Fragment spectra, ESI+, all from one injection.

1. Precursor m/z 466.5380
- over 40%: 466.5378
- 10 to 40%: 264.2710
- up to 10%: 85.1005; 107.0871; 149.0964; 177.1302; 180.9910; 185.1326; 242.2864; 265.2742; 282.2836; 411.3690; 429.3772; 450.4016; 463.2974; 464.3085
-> Small ions: 107.0871 C8H11+, 85.1005 C6H13+. No confident formula. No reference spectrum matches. Eluted at 9.8 min.

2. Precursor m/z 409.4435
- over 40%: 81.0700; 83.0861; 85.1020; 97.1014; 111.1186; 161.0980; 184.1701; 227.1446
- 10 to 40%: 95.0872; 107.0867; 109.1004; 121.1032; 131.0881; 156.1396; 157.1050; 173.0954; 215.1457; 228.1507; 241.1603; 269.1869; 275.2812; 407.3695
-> Small ions: 121.1032 C9H13+, 111.1186 C8H15+, 107.0867 C8H11+, 97.1014 C7H13+, 95.0872 C7H11+, 85.1020 C6H13+, 83.0861 C6H11+. No confident formula. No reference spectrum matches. Eluted at 10.5 min.

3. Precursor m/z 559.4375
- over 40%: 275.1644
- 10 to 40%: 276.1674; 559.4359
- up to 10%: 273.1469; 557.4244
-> Ion formula probably C33H60NaO5+. Eluted at 10.2 min.

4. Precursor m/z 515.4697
- over 40%: 227.2014 [C14H27O2+]
- 10 to 40%: 228.2064; 264.2664
-> Ion formula probably C31H63O5+. Eluted at 10.8 min.

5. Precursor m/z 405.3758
- over 40%: 405.3756 [precursor]
- 10 to 40%: 93.0701 [C7H9+]; 95.0867 [C7H11+]; 111.0815 [C7H11O+]; 139.0770 [C8H11O2+]; 153.0921 [C9H13O2+]; 167.1071 [C10H15O2+]; 181.1244 [C11H17O2+]; 195.1404 [C12H19O2+]; 209.1558 [C13H21O2+]
- up to 10%: 105.0346 [C7H5O+]; 133.1009 [C10H13+]; 140.0813; 147.0818 [C10H11O+]; 159.1176 [C12H15+]; 163.0772; 163.1479 [C12H19+]; 173.0994; 223.1700 [C14H23O2+]; 225.1636; 237.1848 [C15H25O2+]; 265.2201 [C17H29O2+]
-> Ion formula probably C27H49O2+. This scan alone may not settle the call. Eluted at 10.3 min.

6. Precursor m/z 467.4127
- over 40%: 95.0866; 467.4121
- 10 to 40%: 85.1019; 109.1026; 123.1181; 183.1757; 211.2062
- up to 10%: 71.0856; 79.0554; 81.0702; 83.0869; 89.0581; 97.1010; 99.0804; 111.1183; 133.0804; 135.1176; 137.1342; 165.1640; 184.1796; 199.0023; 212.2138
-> Candidate ion formulas, none certain: C29H55O4+ (90% of fragment height). If right, neutral C29H54O4, [M+H]+. Assuming C29H55O4+: assigned ions: 211.2062 C14H27O+, 183.1757 C12H23O+, 165.1640 C12H21+, 137.1342 C10H17+, 135.1176 C10H15+, 123.1181 C9H15+, 111.1183 C8H15+, 109.1026 C8H13+, 99.0804 C6H11O+, 97.1010 C7H13+, 95.0866 C7H11+, 85.1019 C6H13+, 83.0869 C6H11+, 81.0702 C6H9+, 79.0554 C6H7+, 71.0856 C5H11+. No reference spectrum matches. Eluted at 10.4 min.

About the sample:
Organism: Homo sapiens
Acquired on: maXis
Study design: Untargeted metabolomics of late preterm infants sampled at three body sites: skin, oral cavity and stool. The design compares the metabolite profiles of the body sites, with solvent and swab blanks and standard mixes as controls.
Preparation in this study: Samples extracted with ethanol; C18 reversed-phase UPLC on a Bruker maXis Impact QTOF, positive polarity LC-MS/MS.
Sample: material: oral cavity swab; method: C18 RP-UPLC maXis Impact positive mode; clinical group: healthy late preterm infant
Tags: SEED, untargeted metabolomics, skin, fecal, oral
